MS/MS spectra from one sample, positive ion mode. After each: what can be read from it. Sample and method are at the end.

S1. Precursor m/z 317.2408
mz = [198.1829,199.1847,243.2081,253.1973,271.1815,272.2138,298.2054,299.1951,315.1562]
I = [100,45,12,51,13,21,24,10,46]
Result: Ion formula probably C16H33N2O4+. This scan alone may not settle the call. Much of the strong signal is not assigned to this ion. RT 3.9 min.

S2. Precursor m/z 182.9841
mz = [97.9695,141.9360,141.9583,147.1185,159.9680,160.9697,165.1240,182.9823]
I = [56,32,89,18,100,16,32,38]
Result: Likely inorganic or metal-containing ion. This scan alone may not settle the call. Confidence 0.78. RT 4.1 min.

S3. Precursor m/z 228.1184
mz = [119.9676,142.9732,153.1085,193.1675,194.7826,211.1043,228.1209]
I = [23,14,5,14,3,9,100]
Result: Ion formula C9H19NNaO4+; adduct and structure open. Another ion of the same compound would help confirm this. RT 4.3 min.

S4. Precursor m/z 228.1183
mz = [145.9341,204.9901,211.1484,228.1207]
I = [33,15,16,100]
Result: Ion formula probably C9H19NNaO4+. Another ion of the same compound would help confirm this. RT 4.3 min.

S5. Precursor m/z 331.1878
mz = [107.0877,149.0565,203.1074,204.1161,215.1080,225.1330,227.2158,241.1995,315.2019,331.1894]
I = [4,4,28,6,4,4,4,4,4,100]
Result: Ion formula C20H27O4+; adduct and structure open. This scan alone may not settle the call. RT 4.4 min.

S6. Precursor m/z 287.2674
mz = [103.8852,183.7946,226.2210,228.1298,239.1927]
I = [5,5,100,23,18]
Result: Ion formula C16H35N2O2+; adduct and structure open. This scan alone may not settle the call. Much of the strong signal is not assigned to this ion. RT 4.6 min.

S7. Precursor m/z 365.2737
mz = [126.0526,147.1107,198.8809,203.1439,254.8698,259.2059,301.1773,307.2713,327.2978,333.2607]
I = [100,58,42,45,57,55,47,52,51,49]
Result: Ion formula probably C19H38N2NaO3+. This scan alone may not settle the call. RT 4.6 min.

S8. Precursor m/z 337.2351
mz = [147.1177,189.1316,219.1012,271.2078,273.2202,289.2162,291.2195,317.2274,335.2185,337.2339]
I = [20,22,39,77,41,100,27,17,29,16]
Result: Precursor loses CH2O2 + H2O to 273.2202. Main product ions: 289.2162 C19H29O2+, 273.2202 C19H29O+, 271.2078 C19H27O+, 147.1177 C11H15+. Ion formula probably C20H33O4+. Confidence 0.55. RT 4.7 min.

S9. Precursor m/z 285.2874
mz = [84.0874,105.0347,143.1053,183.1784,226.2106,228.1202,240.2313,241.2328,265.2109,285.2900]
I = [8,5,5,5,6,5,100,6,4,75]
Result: Precursor loses C2H7N to 240.2313. Likely formula C17H36N2O ([M+H]+, ion C17H37N2O+). This scan alone may not settle the call. Confidence 0.87. RT 4.7 min.
Structure candidates for C17H36N2O [M+H]+, most likely first: N-[3-(Dimethylamino)propyl]dodecanamide, CCCCCCCCCCCC(=O)NCCCN(C)C: 0.11 | N-[2-(dimethylamino)ethyl]tridecanamide, CCCCCCCCCCCCC(=O)NCCN(C)C: 0.03 | something else: 0.86

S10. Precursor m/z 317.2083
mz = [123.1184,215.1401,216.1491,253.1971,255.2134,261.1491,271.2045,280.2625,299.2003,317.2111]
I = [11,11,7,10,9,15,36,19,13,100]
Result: Precursor loses H2O to 299.2003, CH2O2 to 271.2045. Main product ions: 299.2003 C20H27O2+, 271.2045 C19H27O+, 261.1491 C16H21O3+, 255.2134 C19H27+, 253.1971 C19H25+, 123.1184 C9H15+. Likely formula C20H28O3 ([M+H]+, ion C20H29O3+). Confidence 0.77. RT 4.8 min.

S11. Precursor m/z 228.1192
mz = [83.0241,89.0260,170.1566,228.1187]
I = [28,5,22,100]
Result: Ion formula probably C9H19NNaO4+. Another ion of the same compound would help confirm this. RT 5.0 min.

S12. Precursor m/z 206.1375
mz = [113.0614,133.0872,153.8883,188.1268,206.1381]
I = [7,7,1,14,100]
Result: Precursor loses H2O to 188.1268. Tentatively Dexpanthenol, CC(C)(CO)C(O)C(=O)NCCCO or a related isomer (C9H19NO4, [M+H]+). Confidence 0.52. RT 5.0 min.
Structure candidates for C9H19NO4 [M+H]+, most likely first: Dexpanthenol, CC(C)(CO)C(O)C(=O)NCCCO: 0.41 | 2-(hydroxymethyl)-6-propylpiperidine-3,4,5-triol, CCCC1NC(CO)C(O)C(O)C1O: 0.04 | something else: 0.55

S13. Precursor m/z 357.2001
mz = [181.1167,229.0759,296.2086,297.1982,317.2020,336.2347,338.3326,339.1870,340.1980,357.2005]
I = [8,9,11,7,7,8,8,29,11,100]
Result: Precursor loses H2O to 339.1870. Ion formula probably C20H30NaO4+. This scan alone may not settle the call. RT 5.1 min.

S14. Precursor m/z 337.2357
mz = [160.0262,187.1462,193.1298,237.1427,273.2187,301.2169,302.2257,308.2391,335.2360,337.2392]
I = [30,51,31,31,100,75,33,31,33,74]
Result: Precursor loses 2 H2O to 301.2169, CH2O2 + H2O to 273.2187. Assigned ions: 301.2169 C20H29O2+, 273.2187 C19H29O+, 187.1462 C14H19+. Likely formula C20H32O4 ([M+H]+, ion C20H33O4+). RT 5.1 min.

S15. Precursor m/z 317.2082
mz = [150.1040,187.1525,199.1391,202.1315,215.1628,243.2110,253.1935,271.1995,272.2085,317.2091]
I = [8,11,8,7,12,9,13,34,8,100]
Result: Precursor loses CH2O2 + H2O to 253.1935. Ion formula C20H29O3+; adduct and structure open. This scan alone may not settle the call. RT 5.2 min.

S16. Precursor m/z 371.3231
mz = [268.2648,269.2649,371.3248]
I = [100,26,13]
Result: Ion formula probably C21H43N2O3+. Confidence 0.73. RT 5.2 min.

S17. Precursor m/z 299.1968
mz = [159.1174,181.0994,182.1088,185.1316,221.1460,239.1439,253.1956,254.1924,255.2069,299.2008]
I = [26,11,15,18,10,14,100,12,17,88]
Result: Precursor loses CO2 to 255.2069. Likely formula C20H26O2 ([M+H]+, ion C20H27O2+). This scan alone may not settle the call. Confidence 0.76. RT 5.3 min.

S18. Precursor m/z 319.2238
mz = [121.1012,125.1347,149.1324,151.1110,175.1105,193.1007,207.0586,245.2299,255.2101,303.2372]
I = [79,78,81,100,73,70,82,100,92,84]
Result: Precursor loses CH2O2 + H2O to 255.2101. Ion formula C20H31O3+; adduct and structure open. This scan alone may not settle the call. RT 5.4 min.

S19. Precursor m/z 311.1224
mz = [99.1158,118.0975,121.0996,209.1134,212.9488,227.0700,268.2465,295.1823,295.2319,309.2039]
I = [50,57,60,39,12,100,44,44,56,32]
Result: Low-mass fragments fit 118.0975 C4H12N3O+, 99.1158 C7H15+. Formula: undetermined. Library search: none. RT 5.4 min.

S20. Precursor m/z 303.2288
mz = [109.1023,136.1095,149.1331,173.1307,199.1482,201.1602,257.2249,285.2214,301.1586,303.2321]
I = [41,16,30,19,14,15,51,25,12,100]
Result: Precursor loses CH2O2 to 257.2249. Fragments: 285.2214 C20H29O+, 257.2249 C19H29+, 149.1331 C11H17+, 109.1023 C8H13+. Ion formula probably C20H31O2+. Confidence 0.84. RT 5.4 min.
Structure candidates for C20H30O2 [M+H]+, most likely first: (5xi,9xi,13alpha)-Pimara-7,15-dien-18-oic acid, C=CC1(C)CCC2C(=CCC3C(C)(C(=O)O)CCCC23C)C1: 0.11 | something else: 0.89

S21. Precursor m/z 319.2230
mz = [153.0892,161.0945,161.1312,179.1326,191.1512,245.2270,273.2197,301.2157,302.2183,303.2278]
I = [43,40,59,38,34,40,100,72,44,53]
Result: Precursor loses CH2O2 to 273.2197. Ion formula C20H31O3+; adduct and structure open. This scan alone may not settle the call. Confidence 0.94. RT 5.4 min.
Structure candidates for C20H30O3 [M+H]+, most likely first: Isosteviol, CC12CCC3C(CCC4C(C)(C(=O)O)CCCC34C)(CC1=O)C2: 0.20 | Steviol, C=C1CC23CCC4C(C)(C(=O)O)CCCC4(C)C2CCC1(O)C3: 0.07 | something else: 0.73

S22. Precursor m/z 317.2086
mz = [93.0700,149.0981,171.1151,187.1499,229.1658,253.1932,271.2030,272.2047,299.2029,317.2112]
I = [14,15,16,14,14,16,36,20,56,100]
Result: Precursor loses CH2O2 to 271.2030, CH2O2 + H2O to 253.1932. Assigned ions: 299.2029 C20H27O2+, 271.2030 C19H27O+. Ion formula probably C20H29O3+. Confidence 0.55. RT 5.6 min.

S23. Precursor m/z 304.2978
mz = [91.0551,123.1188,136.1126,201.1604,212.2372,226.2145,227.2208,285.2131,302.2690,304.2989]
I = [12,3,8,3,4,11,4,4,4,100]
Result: Peaks explained: 136.1126 C9H14N+, 91.0551 C7H7+. Tentatively Benzododecinium, CCCCCCCCCCCC[N+](C)(C)Cc1ccccc1 or a related isomer (C21H38N, [M]+). RT 5.6 min.

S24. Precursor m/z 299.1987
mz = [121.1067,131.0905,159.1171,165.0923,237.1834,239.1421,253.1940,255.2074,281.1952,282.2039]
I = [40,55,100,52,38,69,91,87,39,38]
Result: Precursor loses CO2 to 255.2074, CH2O2 to 253.1940. Ion formula C20H27O2+; adduct and structure open. This scan alone may not settle the call. Confidence 0.93. RT 5.6 min.

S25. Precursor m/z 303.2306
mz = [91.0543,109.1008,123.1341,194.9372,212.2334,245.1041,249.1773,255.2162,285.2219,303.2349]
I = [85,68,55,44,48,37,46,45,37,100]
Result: Precursor loses H2O to 285.2219. Main product ions: 285.2219 C20H29O+, 109.1008 C8H13+, 91.0543 C7H7+. Ion formula probably C20H31O2+. Much of the strong signal is not assigned to this ion. RT 5.6 min.

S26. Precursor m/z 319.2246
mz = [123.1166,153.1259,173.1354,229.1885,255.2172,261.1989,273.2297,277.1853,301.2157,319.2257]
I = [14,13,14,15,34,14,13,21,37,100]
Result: Precursor loses H2O to 301.2157. Fragment formulas: 301.2157 C20H29O2+, 153.1259 C10H17O+, 123.1166 C9H15+. Ion formula probably C20H31O3+. Much of the strong signal is not assigned to this ion. RT 5.7 min.

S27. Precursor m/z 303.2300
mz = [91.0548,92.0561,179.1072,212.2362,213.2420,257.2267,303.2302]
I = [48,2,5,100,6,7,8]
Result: Ion formula C20H31O2+; adduct and structure open. This scan alone may not settle the call. Much of the strong signal is not assigned to this ion. RT 5.7 min.

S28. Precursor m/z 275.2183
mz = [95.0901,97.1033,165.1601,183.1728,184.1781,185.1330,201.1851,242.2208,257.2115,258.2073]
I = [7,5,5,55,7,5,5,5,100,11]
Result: Main product ions: 257.2115 C15H29O3+, 183.1728 C12H23O+. Probably MG 12:0, C15H30O4, as [M+H]+. Confidence 0.77. RT 5.7 min.

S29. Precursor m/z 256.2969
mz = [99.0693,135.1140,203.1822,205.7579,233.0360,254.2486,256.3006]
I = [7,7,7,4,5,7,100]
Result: Ion formula probably C17H38N+. This scan alone may not settle the call. RT 5.8 min.

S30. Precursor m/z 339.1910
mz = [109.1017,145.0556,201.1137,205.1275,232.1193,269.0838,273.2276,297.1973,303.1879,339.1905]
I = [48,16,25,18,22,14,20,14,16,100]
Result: Ion formula C20H28NaO3+; adduct and structure open. Another ion of the same compound would help confirm this. RT 5.8 min.

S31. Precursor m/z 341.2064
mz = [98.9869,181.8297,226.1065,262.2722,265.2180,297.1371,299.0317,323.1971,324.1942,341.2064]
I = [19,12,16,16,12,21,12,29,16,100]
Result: Precursor loses H2O to 323.1971. Ion formula probably C20H30NaO3+. This scan alone may not settle the call. RT 5.9 min.

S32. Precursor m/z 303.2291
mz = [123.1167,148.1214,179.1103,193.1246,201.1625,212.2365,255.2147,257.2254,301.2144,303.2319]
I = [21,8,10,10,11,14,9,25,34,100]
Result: Precursor loses CH2O2 to 257.2254. Assigned ions: 257.2254 C19H29+, 201.1625 C15H21+, 123.1167 C9H15+. Ion formula probably C20H31O2+. RT 5.9 min.

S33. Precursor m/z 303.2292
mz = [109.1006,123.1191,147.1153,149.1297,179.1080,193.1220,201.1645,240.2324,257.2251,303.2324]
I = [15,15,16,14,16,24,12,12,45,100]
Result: Precursor loses CH2O2 to 257.2251. Fragment formulas: 257.2251 C19H29+, 193.1220 C12H17O2+. Ion formula probably C20H31O2+. Confidence 0.84. RT 6.0 min.

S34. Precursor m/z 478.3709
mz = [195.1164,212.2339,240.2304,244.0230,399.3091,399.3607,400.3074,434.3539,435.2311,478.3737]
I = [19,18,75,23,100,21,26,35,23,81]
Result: Formula candidates: C29H52NO2S+ 0.41; C32H48NO2+ 0.12. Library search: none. RT 6.0 min.

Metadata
Mass spectrometer: maXis
Preparation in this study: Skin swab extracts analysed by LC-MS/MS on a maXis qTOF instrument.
Run type: pooled QC
Project: skin swabs
